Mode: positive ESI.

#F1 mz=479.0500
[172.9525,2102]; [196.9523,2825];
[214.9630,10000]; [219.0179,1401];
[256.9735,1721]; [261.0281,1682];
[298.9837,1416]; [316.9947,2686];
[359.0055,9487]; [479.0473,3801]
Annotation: Reads as inorganic or metal-containing ion. A better scan would help confirm this. (p = 0.76). tR 0.3 min.

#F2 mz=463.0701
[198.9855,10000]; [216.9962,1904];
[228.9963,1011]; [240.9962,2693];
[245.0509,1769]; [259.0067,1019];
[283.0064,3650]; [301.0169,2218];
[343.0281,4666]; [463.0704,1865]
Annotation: Losses from the precursor: C6H10O5 to 301.0169, C6H12O6 to 283.0064. tR 0.3 min.

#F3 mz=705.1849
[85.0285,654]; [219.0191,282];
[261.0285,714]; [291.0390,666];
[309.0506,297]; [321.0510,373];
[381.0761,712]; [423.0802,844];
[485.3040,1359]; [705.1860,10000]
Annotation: Ion formula C27H38NaO20+; adduct and structure open. A better scan would help confirm this. tR 0.3 min.

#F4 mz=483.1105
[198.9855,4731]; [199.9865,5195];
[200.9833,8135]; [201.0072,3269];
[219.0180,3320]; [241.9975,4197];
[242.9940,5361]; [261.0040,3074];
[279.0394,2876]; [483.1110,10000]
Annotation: No annotation. tR 0.3 min.

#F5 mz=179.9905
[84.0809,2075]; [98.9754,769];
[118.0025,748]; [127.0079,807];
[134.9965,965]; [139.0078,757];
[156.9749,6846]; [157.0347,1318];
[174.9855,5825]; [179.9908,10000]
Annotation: Unknown. tR 0.2 min.

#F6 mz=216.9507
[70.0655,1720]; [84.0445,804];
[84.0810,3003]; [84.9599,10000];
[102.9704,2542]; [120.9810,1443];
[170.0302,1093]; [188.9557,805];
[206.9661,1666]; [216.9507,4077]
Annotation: Reads as inorganic or metal-containing ion. A better scan would help confirm this. (p = 0.78). tR 0.2 min.

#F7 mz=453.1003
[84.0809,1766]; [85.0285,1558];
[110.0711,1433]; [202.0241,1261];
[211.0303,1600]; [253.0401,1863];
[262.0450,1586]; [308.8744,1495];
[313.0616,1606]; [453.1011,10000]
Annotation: Fragments with one fitting formula: 110.0711 C5H8N3+, 85.0285 C4H5O2+, 84.0809 C5H10N+. Possible markers: 110.0711 (histidine immonium), 84.0809 (lysine or pipecolate immonium). tR 0.3 min.

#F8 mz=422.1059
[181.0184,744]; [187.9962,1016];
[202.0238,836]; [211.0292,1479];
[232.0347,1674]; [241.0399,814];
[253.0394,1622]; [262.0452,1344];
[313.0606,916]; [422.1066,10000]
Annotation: Not annotated. tR 0.3 min.

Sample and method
Species: Mus musculus
Acquired on: Q Exactive
Run details: material: stomach; extract: methanol-water (1:1); method: reverse phase C18, positive ESI, Q Exactive
Study: ABX 3D Mouse Plates 1-16
